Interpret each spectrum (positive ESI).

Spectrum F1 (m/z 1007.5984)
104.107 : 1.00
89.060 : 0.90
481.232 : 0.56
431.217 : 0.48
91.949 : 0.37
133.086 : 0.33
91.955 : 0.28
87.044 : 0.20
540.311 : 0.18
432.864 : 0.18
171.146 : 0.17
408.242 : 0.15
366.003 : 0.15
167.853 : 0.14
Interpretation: Small ions: 104.107 C5H14NO+, 89.060 C4H9O2+, 87.044 C4H7O2+. tR 141 s. CE 27.5.

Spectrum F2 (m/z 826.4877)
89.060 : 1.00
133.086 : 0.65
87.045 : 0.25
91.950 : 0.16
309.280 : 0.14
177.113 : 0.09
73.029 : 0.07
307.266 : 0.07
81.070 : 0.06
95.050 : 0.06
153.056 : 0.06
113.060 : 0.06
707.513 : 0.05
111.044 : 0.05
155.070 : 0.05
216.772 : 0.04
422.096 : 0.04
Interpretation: Small ions: 89.060 C4H9O2+, 87.045 C4H7O2+, 81.070 C6H9+, 73.029 C3H5O2+. tR 148 s. CE 27.5.

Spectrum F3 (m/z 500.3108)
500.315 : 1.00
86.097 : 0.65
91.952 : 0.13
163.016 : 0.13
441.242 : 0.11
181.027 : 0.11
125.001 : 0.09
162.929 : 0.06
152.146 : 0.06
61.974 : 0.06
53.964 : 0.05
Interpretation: Small ions: 86.097 C5H12N+. Candidate ion formulas, none certain: C24H48NNaO6P+ (score 0.25, explains 68%); C26H47NO6P+ (score 0.13, explains 61%). tR 136 s. CE 27.5.

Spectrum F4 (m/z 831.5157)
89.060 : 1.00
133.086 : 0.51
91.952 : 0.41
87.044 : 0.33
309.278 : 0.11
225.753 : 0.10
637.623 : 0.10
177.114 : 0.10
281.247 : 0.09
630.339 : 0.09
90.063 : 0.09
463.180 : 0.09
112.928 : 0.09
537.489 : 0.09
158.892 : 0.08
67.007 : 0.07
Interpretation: Small ions: 89.060 C4H9O2+, 87.044 C4H7O2+. The spectrum may be mixed. tR 141 s. CE 27.5.

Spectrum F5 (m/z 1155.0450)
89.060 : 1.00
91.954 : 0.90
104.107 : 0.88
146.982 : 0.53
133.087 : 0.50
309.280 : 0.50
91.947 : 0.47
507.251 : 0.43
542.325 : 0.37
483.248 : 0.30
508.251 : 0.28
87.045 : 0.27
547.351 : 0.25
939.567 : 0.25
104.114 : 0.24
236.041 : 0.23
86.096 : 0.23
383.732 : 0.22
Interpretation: Small ions: 104.107 C5H14NO+, 89.060 C4H9O2+, 87.045 C4H7O2+, 86.096 C5H12N+. tR 151 s. CE 27.5.

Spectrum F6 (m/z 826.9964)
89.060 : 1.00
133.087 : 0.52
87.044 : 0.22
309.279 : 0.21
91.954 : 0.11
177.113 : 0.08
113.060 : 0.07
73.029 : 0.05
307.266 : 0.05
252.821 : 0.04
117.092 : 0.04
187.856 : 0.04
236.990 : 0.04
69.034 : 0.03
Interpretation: Small ions: 89.060 C4H9O2+, 87.044 C4H7O2+, 73.029 C3H5O2+. tR 148 s. CE 27.5.

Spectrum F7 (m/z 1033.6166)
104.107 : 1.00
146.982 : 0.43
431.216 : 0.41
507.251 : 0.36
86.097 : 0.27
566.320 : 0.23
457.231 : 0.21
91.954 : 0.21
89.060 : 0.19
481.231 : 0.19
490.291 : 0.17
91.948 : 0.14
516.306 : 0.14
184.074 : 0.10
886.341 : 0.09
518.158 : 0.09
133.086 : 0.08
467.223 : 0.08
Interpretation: Tentatively the lipid LPC 17:2 (C25H48NO7P, [2M+Na]+). Another ion of the same compound would help confirm this. tR 145 s. CE 27.5.
Assigned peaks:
146.982 C2H5NaO4P+
104.107 C5H14NO+
86.097 C5H12N+

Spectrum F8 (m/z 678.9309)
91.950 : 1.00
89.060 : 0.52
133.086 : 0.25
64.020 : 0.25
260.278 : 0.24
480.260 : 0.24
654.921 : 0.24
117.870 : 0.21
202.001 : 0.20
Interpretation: Small ions: 89.060 C4H9O2+, 64.020 C4H2N+. tR 148 s. CE 27.5.

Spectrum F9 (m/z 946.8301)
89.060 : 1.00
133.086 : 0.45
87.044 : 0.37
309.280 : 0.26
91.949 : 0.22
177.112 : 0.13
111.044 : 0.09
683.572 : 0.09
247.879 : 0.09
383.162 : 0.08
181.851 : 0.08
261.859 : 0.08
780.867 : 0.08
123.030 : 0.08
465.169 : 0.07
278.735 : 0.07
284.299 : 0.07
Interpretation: Small ions: 89.060 C4H9O2+, 87.044 C4H7O2+. tR 148 s. CE 27.5.

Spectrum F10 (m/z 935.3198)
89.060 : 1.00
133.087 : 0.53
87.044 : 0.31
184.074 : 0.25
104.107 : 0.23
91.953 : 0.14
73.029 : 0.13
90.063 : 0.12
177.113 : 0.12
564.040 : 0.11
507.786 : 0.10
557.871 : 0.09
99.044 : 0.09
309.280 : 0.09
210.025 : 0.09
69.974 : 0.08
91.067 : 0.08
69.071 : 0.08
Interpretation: Small ions: 104.107 C5H14NO+, 89.060 C4H9O2+, 87.044 C4H7O2+, 73.029 C3H5O2+, 69.071 C5H9+. tR 145 s. CE 27.5.

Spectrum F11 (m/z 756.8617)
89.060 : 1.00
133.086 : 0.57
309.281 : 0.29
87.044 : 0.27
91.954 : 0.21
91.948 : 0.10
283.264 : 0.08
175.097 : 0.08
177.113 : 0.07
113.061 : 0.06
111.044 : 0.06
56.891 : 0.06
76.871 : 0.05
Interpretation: Small ions: 89.060 C4H9O2+, 87.044 C4H7O2+. tR 157 s. CE 27.5.

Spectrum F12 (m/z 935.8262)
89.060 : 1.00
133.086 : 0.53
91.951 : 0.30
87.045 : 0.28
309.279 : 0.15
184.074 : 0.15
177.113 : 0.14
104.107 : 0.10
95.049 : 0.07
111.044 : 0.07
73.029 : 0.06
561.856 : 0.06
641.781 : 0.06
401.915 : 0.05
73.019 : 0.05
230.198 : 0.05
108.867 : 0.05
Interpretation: Small ions: 104.107 C5H14NO+, 89.060 C4H9O2+, 87.045 C4H7O2+, 73.029 C3H5O2+. tR 145 s. CE 27.5.

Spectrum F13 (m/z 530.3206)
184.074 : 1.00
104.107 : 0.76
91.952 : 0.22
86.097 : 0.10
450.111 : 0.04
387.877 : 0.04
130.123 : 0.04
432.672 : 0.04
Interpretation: C27H49NO7P+; most likely C27H48NO7P as [M+H]+. No structure assigned. Class: Glycerophospholipids. tR 141 s. CE 27.5.
Assigned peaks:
184.074 C5H15NO4P+
130.123 C7H16NO+
104.107 C5H14NO+
86.097 C5H12N+

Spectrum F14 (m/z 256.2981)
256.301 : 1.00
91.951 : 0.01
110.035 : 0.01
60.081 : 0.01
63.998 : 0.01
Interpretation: The ion is C17H38N+. A better scan would help confirm this. tR 134 s. CE 27.5.

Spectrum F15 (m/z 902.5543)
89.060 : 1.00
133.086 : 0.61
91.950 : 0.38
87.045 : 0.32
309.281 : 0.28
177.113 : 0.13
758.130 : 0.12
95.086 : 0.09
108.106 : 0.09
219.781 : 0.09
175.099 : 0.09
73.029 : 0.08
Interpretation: Small ions: 95.086 C7H11+, 89.060 C4H9O2+, 87.045 C4H7O2+, 73.029 C3H5O2+. tR 145 s. CE 27.5.

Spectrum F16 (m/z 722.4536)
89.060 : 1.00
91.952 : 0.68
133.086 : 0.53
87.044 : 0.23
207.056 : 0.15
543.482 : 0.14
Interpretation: Small ions: 89.060 C4H9O2+, 87.044 C4H7O2+. tR 151 s. CE 27.5.

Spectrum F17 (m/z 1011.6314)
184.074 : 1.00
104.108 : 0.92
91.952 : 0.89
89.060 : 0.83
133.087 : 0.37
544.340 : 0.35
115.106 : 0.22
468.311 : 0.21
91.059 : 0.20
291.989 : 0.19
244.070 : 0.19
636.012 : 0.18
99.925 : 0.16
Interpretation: Tentatively the lipid LPC 17:2 (C25H48NO7P, [2M+H]+). Another ion of the same compound would help confirm this. tR 151 s. CE 27.5.
Assigned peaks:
184.074 C5H15NO4P+
104.108 C5H14NO+

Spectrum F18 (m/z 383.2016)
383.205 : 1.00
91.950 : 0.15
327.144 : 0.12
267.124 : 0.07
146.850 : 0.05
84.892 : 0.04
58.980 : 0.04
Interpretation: The ion is C18H32NaO7+. A better scan would help confirm this. tR 138 s. CE 27.5.

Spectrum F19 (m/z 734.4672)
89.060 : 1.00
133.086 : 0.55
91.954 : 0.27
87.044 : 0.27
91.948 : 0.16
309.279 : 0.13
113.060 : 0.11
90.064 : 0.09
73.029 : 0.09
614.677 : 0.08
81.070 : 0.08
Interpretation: Small ions: 89.060 C4H9O2+, 87.044 C4H7O2+, 81.070 C6H9+, 73.029 C3H5O2+. Candidate ion formulas, none certain: C37H68NO13+ (score 0.24, explains 70%). The spectrum may be mixed. tR 145 s. CE 27.5.

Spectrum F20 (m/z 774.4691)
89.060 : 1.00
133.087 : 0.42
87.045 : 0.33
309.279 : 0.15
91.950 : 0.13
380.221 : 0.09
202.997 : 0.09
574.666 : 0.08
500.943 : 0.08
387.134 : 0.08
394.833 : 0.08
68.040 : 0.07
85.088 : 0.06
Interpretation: Small ions: 89.060 C4H9O2+, 87.045 C4H7O2+. tR 147 s. CE 27.5.

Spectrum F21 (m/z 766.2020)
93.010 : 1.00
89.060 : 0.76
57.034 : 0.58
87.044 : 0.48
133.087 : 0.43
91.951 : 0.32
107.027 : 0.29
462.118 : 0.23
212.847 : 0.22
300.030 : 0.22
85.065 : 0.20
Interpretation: Small ions: 89.060 C4H9O2+, 87.044 C4H7O2+, 57.034 C3H5O+. tR 121 s. CE 27.5.

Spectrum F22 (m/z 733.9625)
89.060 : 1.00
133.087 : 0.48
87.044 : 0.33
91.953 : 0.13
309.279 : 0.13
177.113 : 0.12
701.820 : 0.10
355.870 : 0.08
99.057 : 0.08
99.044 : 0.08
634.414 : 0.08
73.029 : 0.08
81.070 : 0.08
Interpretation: Small ions: 99.057 C4H7N2O+, 89.060 C4H9O2+, 87.044 C4H7O2+, 81.070 C6H9+, 73.029 C3H5O2+. tR 148 s. CE 27.5.

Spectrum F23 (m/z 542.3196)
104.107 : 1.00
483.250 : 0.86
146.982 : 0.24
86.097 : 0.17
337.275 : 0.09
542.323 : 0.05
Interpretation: C26H50NNaO7P+; most likely C26H50NO7P as [M+Na]+. No structure assigned. Class: Glycerophospholipids. tR 159 s. CE 27.5.
Assigned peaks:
542.323 C26H50NNaO7P+ precursor
483.250 C23H41NaO7P+
146.982 C2H5NaO4P+
104.107 C5H14NO+
86.097 C5H12N+

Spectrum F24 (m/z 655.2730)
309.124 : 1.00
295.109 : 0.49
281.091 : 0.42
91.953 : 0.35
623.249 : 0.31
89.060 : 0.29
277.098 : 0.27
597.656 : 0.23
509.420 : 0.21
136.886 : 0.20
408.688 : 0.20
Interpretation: Mass differences fit CH4O to 623.249. Small ions: 89.060 C4H9O2+. tR 119 s. CE 27.5.

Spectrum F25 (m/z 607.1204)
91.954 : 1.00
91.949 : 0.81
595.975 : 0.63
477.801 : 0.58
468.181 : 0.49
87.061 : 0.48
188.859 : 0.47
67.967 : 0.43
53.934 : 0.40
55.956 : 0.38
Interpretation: Reads as inorganic or metal-containing ion. tR 105 s. CE 27.5.

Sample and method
Source: Mus musculus
Acquired on: Thermo Q Exactive Orbitrap
This injection: treatment: vehicle; material: blood plasma; medium: high-fat diet; chromatography: Reversed phase; Thermo Acclaim C30 (150 x 2.1mm,3um); sample source: Plasma; diet: HFD
Study: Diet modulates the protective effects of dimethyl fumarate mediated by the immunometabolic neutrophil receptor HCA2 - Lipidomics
